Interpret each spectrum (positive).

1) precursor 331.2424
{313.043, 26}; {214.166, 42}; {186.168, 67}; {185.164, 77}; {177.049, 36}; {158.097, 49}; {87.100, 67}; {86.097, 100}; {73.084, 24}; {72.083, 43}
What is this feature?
Tentative composition C16H32N3O4+. What was isolated is the M+1 isotope of that ion. Retention 412 s.

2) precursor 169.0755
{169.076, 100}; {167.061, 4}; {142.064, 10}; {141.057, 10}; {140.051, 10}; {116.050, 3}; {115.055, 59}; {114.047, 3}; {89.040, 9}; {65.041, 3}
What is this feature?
Likely 5-Carboline, c1ccc2c(c1)[nH]c1ccncc12 or a close isomer (C11H8N2, [M+H]+). Likely class: Indoles and derivatives. Retention 404 s.
Chance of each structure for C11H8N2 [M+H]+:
Norharman, c1ccc2c(c1)[nH]c1cnccc12, p=30%
5-Carboline, c1ccc2c(c1)[nH]c1ccncc12, p=5%
something else, p=65%
Peak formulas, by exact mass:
169.076: C11H9N2+ (precursor)
141.057: C10H7N+•
140.051: C10H6N+ loss of CH3N
116.050: C8H6N+ loss of C3H3N
115.055: C9H7+ loss of C2H2N2

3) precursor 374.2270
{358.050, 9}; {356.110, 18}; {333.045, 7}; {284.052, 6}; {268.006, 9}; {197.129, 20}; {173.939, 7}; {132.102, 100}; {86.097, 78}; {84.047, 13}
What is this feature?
Ion C17H32N3O6+, likely [M+H]+ of C17H31N3O6; structure open. Retention 429 s.
Chance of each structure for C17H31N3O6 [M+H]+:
Ile-Glu-Ile, CCC(C)C(N)C(=O)NC(CCC(=O)O)C(=O)NC(C(=O)O)C(C)CC, p=9%
Glu-Ile-Leu, CCC(C)C(NC(=O)C(N)CCC(=O)O)C(=O)NC(CC(C)C)C(=O)O, p=6%
Leu-Glu-Leu, CC(C)CC(N)C(=O)NC(CCC(=O)O)C(=O)NC(CC(C)C)C(=O)O, p=5%
something else, p=80%
Peak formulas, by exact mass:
197.129: C10H17N2O2+
132.102: C6H14NO2+
86.097: C5H12N+

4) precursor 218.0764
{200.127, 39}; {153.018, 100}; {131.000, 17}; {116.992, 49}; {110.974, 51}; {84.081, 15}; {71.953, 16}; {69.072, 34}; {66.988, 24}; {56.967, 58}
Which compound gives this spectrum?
Tentative composition C10H13NNaO3+. Another ion of the same compound would help confirm this. Some main peaks are unassigned, so the spectrum may be mixed. Retention 411 s.

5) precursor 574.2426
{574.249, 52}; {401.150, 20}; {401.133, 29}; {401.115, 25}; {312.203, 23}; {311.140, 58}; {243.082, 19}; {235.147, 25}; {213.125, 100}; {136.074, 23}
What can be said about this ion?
No formula scored well. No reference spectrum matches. Retention 436 s.

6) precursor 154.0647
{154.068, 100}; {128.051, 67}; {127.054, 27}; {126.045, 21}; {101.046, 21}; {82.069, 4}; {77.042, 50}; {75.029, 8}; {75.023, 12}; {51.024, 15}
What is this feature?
Neutral losses: HCN to 127.054. Fragments with one fitting formula: 51.024 C4H3+. No formula scored well. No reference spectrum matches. Retention 408 s.

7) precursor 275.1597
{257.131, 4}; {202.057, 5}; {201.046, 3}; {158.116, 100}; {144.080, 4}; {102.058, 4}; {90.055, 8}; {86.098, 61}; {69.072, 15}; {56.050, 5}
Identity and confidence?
Fragments with one fitting formula: 90.055 C3H8NO2+, 56.050 C3H6N+. No formula scored well. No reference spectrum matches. Retention 437 s.

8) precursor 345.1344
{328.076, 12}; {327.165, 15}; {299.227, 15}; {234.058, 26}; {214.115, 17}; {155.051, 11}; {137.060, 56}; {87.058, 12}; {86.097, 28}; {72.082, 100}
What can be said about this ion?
Fragments with one fitting formula: 86.097 C5H12N+, 72.082 C4H10N+. Possible markers: 86.097 (leucine or isoleucine immonium). No formula scored well. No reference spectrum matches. Retention 397 s.

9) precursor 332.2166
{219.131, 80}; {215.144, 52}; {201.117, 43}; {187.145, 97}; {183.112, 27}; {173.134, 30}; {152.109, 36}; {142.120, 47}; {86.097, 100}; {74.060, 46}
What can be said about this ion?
Ion formula C15H30N3O5+; adduct and structure open. Some main peaks are unassigned, so the spectrum may be mixed. Retention 439 s.

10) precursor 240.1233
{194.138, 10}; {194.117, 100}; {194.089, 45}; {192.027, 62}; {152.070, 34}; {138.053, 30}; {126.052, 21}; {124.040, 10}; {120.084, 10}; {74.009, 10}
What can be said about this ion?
Fragments with one fitting formula: 124.040 C6H6NO2+. No formula scored well. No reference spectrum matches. Retention 438 s.

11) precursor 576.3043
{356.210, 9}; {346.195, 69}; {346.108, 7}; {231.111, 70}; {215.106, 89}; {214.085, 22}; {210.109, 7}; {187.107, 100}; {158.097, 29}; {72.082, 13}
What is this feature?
Fragments with one fitting formula: 158.097 C11H12N+, 72.082 C4H10N+. No formula scored well. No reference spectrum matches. Retention 408 s.

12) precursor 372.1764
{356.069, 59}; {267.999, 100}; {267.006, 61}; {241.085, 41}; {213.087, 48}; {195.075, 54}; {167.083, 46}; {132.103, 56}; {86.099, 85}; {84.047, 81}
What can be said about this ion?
Ion formula C16H26N3O7+; adduct and structure open. Some main peaks are unassigned, so the spectrum may be mixed. Retention 404 s.

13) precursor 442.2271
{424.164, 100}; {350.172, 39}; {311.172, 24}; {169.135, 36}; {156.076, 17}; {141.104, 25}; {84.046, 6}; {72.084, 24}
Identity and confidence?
Fragments with one fitting formula: 169.135 C9H17N2O+, 84.046 C4H6NO+. No formula scored well. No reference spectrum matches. Retention 399 s.

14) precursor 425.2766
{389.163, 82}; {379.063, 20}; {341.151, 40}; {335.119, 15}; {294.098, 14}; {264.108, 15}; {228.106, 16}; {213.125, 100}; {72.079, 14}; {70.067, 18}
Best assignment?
No formula scored well. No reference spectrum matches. Retention 423 s.

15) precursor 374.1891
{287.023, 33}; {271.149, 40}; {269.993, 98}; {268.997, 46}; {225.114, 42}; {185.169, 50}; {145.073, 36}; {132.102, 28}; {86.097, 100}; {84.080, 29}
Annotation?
Fragments with one fitting formula: 86.097 C5H12N+, 84.080 C5H10N+. Possible markers: 86.097 (leucine or isoleucine immonium), 84.080 (lysine or pipecolate immonium). No formula scored well. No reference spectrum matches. Retention 438 s.

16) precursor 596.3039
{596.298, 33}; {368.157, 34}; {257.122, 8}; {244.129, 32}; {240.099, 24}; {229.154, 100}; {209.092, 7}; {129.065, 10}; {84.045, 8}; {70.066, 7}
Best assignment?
Ion C26H42N7O9+, likely [M+H]+ of C26H41N7O9; structure open. Likely class: Polypeptides. A better scan would help confirm this. Retention 392 s.
Peak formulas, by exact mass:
596.298: C26H42N7O9+ (precursor)
368.157: C15H22N5O6+
244.129: C10H18N3O4+
229.154: C11H21N2O3+
209.092: C10H13N2O3+
129.065: C5H9N2O2+
84.045: C4H6NO+
70.066: C4H8N+

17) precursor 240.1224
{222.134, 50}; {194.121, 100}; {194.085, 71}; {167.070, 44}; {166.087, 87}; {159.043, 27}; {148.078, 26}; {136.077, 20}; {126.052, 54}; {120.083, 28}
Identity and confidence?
Tentative composition C12H18NO4+. Retention 398 s.

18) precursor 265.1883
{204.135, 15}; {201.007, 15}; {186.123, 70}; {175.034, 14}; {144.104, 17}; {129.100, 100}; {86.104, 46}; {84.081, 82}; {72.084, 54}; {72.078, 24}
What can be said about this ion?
Fragments with one fitting formula: 84.081 C5H10N+. Possible markers: 84.081 (lysine or pipecolate immonium). No formula scored well. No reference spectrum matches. Retention 448 s.

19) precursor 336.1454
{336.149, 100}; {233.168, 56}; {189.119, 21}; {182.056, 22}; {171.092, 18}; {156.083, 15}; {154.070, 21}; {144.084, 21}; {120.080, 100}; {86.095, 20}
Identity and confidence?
Neutral losses: C6H12O6 to 156.083. Fragments with one fitting formula: 120.080 C8H10N+. Possible markers: 120.080 (phenylalanine immonium). No formula scored well. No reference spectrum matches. Retention 392 s.

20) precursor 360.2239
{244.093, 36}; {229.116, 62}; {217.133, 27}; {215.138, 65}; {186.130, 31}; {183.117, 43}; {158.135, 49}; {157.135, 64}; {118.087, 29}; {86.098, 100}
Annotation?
Fragments with one fitting formula: 157.135 C8H17N2O+, 118.087 C5H12NO2+. No formula scored well. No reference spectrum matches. Retention 400 s.

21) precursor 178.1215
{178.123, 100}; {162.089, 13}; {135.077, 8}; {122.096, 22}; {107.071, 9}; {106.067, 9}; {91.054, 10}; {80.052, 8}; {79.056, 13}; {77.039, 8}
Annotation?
Ion C11H16NO+, likely [M+H]+ of C11H15NO; structure open. Retention 423 s.

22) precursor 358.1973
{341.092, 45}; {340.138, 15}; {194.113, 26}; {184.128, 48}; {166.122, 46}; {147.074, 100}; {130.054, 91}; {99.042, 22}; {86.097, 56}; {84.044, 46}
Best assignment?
Ion C16H28N3O6+, likely [M+H]+ of C16H27N3O6; structure open. Likely class: Carboxylic acids and derivatives. A better scan would help confirm this. Retention 416 s.
Peak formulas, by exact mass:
194.113: C6H16N3O4+
166.122: C10H16NO+
130.054: C8H6N2+•
86.097: C5H12N+
84.044: C4H6NO+

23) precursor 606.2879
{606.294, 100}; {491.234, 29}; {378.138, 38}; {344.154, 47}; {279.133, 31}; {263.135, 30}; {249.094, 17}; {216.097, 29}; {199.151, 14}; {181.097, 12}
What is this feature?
No formula scored well. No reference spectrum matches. Retention 398 s.

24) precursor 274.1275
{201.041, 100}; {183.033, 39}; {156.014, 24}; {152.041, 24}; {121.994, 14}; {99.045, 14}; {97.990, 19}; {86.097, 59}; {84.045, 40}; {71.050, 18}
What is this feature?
Neutral losses: C8H13NO5 to 71.050. Fragments with one fitting formula: 99.045 C5H7O2+, 86.097 C5H12N+, 84.045 C4H6NO+, 71.050 C4H7O+. Possible markers: 86.097 (leucine or isoleucine immonium), 84.045 (glutamate or glutamine fragment). No formula scored well. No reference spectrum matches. Retention 427 s.

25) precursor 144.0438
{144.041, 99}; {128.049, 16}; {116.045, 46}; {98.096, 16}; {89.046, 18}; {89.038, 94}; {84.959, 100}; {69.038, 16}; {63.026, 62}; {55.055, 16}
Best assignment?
Fragments with one fitting formula: 89.038 C7H5+. No formula scored well. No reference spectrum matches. Retention 442 s.

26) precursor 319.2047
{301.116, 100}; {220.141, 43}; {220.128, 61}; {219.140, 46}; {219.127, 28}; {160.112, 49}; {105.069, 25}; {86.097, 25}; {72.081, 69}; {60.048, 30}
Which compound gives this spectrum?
Tentative composition C14H28N3O5+. What was isolated is the M+1 isotope of that ion. Retention 445 s.

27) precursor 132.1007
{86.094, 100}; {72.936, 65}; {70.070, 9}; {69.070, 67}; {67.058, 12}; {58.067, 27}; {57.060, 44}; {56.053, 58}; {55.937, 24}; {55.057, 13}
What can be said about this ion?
Tentative composition C6H14NO2+. A better scan would help confirm this. Some main peaks are unassigned, so the spectrum may be mixed. Retention 429 s.

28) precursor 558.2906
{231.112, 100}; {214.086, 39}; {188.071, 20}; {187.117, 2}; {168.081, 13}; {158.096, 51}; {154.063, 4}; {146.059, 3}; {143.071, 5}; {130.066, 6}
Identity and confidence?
Fragments with one fitting formula: 158.096 C11H12N+, 130.066 C9H8N+. No formula scored well. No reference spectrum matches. Retention 404 s.

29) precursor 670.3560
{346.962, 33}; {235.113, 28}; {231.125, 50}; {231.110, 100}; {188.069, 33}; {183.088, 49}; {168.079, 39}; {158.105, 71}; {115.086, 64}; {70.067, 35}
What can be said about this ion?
Fragments with one fitting formula: 115.086 C5H11N2O+. No formula scored well. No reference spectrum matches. Retention 407 s.

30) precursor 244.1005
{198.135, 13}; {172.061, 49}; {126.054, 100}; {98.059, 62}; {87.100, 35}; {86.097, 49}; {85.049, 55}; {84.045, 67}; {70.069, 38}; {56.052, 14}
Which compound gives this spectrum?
Fragments with one fitting formula: 86.097 C5H12N+, 84.045 C4H6NO+. Possible markers: 86.097 (leucine or isoleucine immonium), 84.045 (glutamate or glutamine fragment). No formula scored well. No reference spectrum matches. Retention 425 s.

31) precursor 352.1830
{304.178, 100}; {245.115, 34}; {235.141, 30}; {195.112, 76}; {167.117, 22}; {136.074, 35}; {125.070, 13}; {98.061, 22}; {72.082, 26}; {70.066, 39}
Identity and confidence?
Fragments with one fitting formula: 72.082 C4H10N+, 70.066 C4H8N+. Possible markers: 70.066 (proline immonium). No formula scored well. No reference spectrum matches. Retention 446 s.

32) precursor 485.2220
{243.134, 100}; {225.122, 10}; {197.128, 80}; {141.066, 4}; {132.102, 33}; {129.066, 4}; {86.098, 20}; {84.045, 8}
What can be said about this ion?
Fragments with one fitting formula: 86.098 C5H12N+, 84.045 C4H6NO+. Possible markers: 86.098 (leucine or isoleucine immonium). No formula scored well. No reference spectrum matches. Retention 427 s.

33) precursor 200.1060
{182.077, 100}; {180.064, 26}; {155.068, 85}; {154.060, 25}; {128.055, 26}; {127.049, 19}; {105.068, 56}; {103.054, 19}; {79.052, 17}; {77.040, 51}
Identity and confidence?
Tentative composition C13H14NO+. The call may need more than this one scan. Some main peaks are unassigned, so the spectrum may be mixed. Retention 401 s.

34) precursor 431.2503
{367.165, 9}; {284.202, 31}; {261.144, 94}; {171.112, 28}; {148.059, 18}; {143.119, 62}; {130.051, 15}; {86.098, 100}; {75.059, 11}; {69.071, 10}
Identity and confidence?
Ion C19H35N4O7+, likely [M+H]+ of C19H34N4O7; structure open. Retention 438 s.
Chance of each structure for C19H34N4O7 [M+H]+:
CCC(C)C(NC(=O)CN)C(=O)NC(C(=O)NC(CCC(=O)O)C(=O)O)C(C)CC (in silico), p=8%
CCC(C)C(NC(=O)CN)C(=O)NC(CC(C)C)C(=O)NC(CCC(=O)O)C(=O)O (in silico), p=4%
CC(C)CC(N)C(=O)NCC(=O)NC(CC(C)C)C(=O)NC(CCC(=O)O)C(=O)O, p=4%
something else, p=84%
Peak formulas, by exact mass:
284.202: C17H24N4+•
261.144: C11H21N2O5+
171.112: C8H15N2O2+
143.119: C7H15N2O+
130.051: C5H8NO3+
69.071: C5H9+

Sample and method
Source given for the study: vinegar
Instrument: Agilent 5977B,  TripleTOF5600
Material: commercial vinegar
Dataset: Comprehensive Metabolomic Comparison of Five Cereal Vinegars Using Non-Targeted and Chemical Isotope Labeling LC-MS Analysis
Tags: GC-MS, LC-MS
MassIVE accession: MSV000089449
